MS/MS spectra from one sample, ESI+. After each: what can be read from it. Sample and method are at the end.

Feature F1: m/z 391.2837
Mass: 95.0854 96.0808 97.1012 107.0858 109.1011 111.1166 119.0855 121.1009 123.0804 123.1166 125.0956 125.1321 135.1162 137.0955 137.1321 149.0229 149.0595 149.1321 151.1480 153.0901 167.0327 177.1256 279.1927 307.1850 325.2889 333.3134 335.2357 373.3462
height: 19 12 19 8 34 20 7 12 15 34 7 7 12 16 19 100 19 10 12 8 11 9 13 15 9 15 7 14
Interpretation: Ion formula probably C24H39O4+. Estimated probability 0.86. It comes off at 1856 s.
Peak assignments: 95.0854: C7H11+; 97.1012: C7H13+; 107.0858: C8H11+; 109.1011: C8H13+; 111.1166: C8H15+; 119.0855: C9H11+; 121.1009: C9H13+; 123.0804: C8H11O+; 123.1166: C9H15+; 125.0956: C8H13O+; 125.1321: C9H17+; 135.1162: C10H15+; 137.0955: C9H13O+; 137.1321: C10H17+; 149.0229: C8H5O3+; 149.0595: C9H9O2+; 149.1321: C11H17+; 151.1480: C11H19+; 153.0901: C9H13O2+; 167.0327: C8H7O4+; 177.1256: C12H17O+; 279.1927: C17H27O3+ loss of C7H12O

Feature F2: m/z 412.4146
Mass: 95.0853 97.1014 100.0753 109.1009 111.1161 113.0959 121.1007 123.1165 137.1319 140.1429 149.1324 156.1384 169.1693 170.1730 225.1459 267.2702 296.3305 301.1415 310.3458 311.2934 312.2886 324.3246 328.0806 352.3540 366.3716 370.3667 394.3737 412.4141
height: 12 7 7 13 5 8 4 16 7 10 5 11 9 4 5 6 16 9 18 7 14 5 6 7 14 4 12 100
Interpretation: Ion formula probably C26H54NO2+. A better scan would help confirm this. Estimated probability 0.77. It comes off at 1902 s.
Peak assignments: 95.0853: C7H11+; 97.1014: C7H13+; 100.0753: C5H10NO+; 109.1009: C8H13+; 111.1161: C8H15+; 113.0959: C7H13O+; 121.1007: C9H13+; 123.1165: C9H15+; 137.1319: C10H17+; 140.1429: C9H18N+; 149.1324: C11H17+; 156.1384: C9H18NO+; 296.3305: C20H42N+ loss of C6H12O2; 310.3458: C21H44N+ loss of C5H10O2; 311.2934: C20H39O2+ loss of C6H15N; 312.2886: C19H38NO2+ loss of C7H16; 324.3246: C21H42NO+ loss of C5H12O; 352.3540: C23H46NO+ loss of C3H8O; 366.3716: C24H48NO+ loss of C2H6O; 370.3667: C23H48NO2+ loss of C3H6; 412.4141: C26H54NO2+ (precursor)

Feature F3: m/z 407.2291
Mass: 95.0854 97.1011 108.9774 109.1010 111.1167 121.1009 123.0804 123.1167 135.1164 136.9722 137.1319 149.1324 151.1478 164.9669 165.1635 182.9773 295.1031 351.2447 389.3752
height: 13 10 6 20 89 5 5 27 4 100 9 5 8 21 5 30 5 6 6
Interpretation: Small ions: 151.1478 C11H19+, 149.1324 C11H17+, 137.1319 C10H17+, 123.1167 C9H15+, 111.1167 C8H15+, 109.1010 C8H13+, 97.1011 C7H13+, 95.0854 C7H11+. It comes off at 1953 s.

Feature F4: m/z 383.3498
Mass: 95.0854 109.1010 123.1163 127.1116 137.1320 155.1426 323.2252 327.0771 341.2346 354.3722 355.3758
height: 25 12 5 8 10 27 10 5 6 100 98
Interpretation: Small ions: 137.1320 C10H17+, 109.1010 C8H13+, 95.0854 C7H11+. It comes off at 1947 s.

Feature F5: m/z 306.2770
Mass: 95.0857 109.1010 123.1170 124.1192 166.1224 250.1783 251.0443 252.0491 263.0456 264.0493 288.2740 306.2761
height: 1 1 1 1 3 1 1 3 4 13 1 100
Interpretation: Small ions: 123.1170 C9H15+, 109.1010 C8H13+. It comes off at 1884 s.

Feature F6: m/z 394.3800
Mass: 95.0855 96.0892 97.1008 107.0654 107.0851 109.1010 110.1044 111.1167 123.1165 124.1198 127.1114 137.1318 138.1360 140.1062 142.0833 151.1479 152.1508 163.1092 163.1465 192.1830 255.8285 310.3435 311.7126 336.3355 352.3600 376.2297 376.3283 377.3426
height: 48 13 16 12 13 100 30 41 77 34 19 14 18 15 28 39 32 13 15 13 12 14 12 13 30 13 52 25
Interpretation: Small ions: 151.1479 C11H19+, 123.1165 C9H15+, 111.1167 C8H15+, 109.1010 C8H13+, 107.0851 C8H11+, 97.1008 C7H13+, 95.0855 C7H11+. It comes off at 1912 s.

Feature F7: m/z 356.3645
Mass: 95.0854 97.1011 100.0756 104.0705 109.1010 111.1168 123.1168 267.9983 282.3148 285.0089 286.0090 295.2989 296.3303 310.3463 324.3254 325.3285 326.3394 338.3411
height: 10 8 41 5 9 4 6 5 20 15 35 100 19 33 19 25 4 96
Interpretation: Small ions: 123.1168 C9H15+, 109.1010 C8H13+, 97.1011 C7H13+, 95.0854 C7H11+. It comes off at 1979 s.

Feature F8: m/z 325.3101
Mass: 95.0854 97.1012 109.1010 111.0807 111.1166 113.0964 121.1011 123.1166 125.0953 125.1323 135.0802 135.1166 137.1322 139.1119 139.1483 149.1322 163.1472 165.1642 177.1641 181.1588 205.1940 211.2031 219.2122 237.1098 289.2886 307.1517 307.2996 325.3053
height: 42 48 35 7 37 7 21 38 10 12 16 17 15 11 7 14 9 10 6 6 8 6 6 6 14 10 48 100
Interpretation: Likely formula C21H40O2 ([M+H]+, ion C21H41O2+). Class: Fatty Acyls. Estimated probability 0.90. It comes off at 1975 s.
Peak assignments: 95.0854: C7H11+; 97.1012: C7H13+; 109.1010: C8H13+; 111.0807: C7H11O+; 111.1166: C8H15+; 113.0964: C7H13O+; 121.1011: C9H13+; 123.1166: C9H15+; 125.0953: C8H13O+; 125.1323: C9H17+; 135.1166: C10H15+ loss of C11H26O2; 137.1322: C10H17+ loss of C11H24O2; 139.1119: C9H15O+ loss of C12H26O; 139.1483: C10H19+ loss of C11H22O2; 149.1322: C11H17+ loss of C10H24O2; 163.1472: C12H19+ loss of C9H22O2; 165.1642: C12H21+ loss of C9H20O2; 177.1641: C13H21+ loss of C8H20O2; 181.1588: C12H21O+ loss of C9H20O; 289.2886: C21H37+ loss of 2 H2O; 307.2996: C21H39O+ loss of H2O

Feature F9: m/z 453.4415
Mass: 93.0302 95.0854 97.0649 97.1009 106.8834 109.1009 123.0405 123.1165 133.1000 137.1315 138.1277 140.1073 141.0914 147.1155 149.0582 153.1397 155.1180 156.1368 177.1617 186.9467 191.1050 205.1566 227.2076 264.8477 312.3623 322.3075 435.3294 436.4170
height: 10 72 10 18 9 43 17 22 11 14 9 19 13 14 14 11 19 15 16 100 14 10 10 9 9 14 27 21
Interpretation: Losses from the precursor: NH3 to 436.4170. Small ions: 153.1397 C9H17N2+, 138.1277 C9H16N+, 123.1165 C9H15+, 109.1009 C8H13+, 97.1009 C7H13+, 95.0854 C7H11+. It comes off at 1972 s.

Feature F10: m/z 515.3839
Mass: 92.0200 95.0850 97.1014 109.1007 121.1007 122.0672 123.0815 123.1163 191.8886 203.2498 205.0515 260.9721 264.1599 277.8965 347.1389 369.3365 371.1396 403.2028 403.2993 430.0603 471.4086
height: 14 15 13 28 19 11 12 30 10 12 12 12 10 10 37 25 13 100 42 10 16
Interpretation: Small ions: 123.1163 C9H15+, 123.0815 C8H11O+, 121.1007 C9H13+, 109.1007 C8H13+, 97.1014 C7H13+. It comes off at 1893 s.

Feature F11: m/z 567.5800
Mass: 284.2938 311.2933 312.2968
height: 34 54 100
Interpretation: The ion is C36H75N2O2+. A better scan would help confirm this. Some main peaks are unassigned, so the spectrum may be mixed. It comes off at 1965 s.

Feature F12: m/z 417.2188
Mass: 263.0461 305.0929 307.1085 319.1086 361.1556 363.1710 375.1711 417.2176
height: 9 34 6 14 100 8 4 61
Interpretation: Formula candidates: C24H34O4P+ (100% of fragment height). Losses from the precursor: C4H8 to 361.1556. It comes off at 1867 s.

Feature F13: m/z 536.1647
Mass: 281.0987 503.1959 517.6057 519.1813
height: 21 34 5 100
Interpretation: Likely siloxane background ion. A better scan would help confirm this. Estimated probability 0.93. It comes off at 1858 s.

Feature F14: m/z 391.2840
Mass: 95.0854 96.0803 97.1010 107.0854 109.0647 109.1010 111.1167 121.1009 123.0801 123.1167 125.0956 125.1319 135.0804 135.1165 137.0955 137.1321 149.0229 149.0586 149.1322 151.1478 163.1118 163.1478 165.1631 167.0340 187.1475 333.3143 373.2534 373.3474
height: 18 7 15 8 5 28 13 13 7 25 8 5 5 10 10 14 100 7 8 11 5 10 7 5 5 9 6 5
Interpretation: Ion formula probably C24H39O4+. Estimated probability 0.68. It comes off at 1925 s.
Peak assignments: 95.0854: C7H11+; 97.1010: C7H13+; 107.0854: C8H11+; 109.0647: C7H9O+; 109.1010: C8H13+; 111.1167: C8H15+; 121.1009: C9H13+; 123.0801: C8H11O+; 123.1167: C9H15+; 125.0956: C8H13O+; 125.1319: C9H17+; 135.0804: C9H11O+; 135.1165: C10H15+; 137.0955: C9H13O+; 137.1321: C10H17+; 149.0229: C8H5O3+; 149.0586: C9H9O2+; 149.1322: C11H17+; 151.1478: C11H19+; 163.1118: C11H15O+; 163.1478: C12H19+; 165.1631: C12H21+; 167.0340: C8H7O4+; 187.1475: C14H19+

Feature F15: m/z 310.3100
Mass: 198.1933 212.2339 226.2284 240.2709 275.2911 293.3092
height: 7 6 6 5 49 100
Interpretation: Ion formula probably C20H40NO+. Estimated probability 0.60. It comes off at 1929 s.

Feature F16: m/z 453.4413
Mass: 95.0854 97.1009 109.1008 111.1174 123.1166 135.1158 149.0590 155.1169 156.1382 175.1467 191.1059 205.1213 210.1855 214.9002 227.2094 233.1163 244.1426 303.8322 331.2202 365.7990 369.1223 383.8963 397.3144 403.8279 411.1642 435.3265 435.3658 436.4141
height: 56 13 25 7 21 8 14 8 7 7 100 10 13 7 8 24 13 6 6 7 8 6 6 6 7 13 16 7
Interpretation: Formula candidates: C28H57N2O2+ (69% of fragment height). The first would be C28H56N2O2 as [M+H]+. Assuming C28H57N2O2+: main product ions: 436.4141 C28H54NO2+, 227.2094 C13H27N2O+, 210.1855 C13H24NO+, 175.1467 C13H19+, 156.1382 C9H18NO+, 155.1169 C8H15N2O+, 135.1158 C10H15+, 123.1166 C9H15+, 111.1174 C8H15+, 109.1008 C8H13+, 97.1009 C7H13+, 95.0854 C7H11+. It comes off at 1900 s.

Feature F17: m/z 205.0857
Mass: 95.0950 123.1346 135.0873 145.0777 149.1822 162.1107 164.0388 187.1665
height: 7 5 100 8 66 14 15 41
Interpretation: The ion is C12H13O3+. A better scan would help confirm this. Some main peaks are unassigned, so the spectrum may be mixed. It comes off at 1916 s.

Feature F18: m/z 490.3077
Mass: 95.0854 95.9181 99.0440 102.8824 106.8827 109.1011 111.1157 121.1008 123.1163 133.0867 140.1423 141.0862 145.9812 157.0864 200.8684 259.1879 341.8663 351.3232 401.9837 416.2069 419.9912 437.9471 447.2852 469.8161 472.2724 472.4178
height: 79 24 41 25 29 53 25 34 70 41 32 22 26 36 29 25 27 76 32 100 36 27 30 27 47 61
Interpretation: Ion formula probably C28H45NO4P+. Another ion of the same compound would help confirm this. It comes off at 1874 s.

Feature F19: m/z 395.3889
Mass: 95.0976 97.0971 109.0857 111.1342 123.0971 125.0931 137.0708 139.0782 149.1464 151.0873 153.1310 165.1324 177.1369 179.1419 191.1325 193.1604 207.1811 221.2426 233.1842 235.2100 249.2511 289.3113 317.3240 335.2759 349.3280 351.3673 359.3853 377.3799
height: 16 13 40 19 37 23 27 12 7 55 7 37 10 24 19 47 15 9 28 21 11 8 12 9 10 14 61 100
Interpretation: The ion is C26H51O2+. A better scan would help confirm this. Some main peaks are unassigned, so the spectrum may be mixed. It comes off at 1881 s.

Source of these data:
Organism or sample type: Homo sapiens
Mass spectrometer: LTQ Orbitrap Velos
Study design: Lipidomics of primary human lung fibroblasts infected with recombinant MERS coronavirus (icMERS-CoV) or mock-infected, sampled over a 0 to 48 h time course. The design aims to capture host lipid responses to infection.
Material: primary lung fibroblasts
Time: 48 h
Treatment: icMERS-CoV infection
Method: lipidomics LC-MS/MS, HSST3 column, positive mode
Dataset: Primary human fibroblasts Lipidome response to an icMERS coronavirus (GNPS)
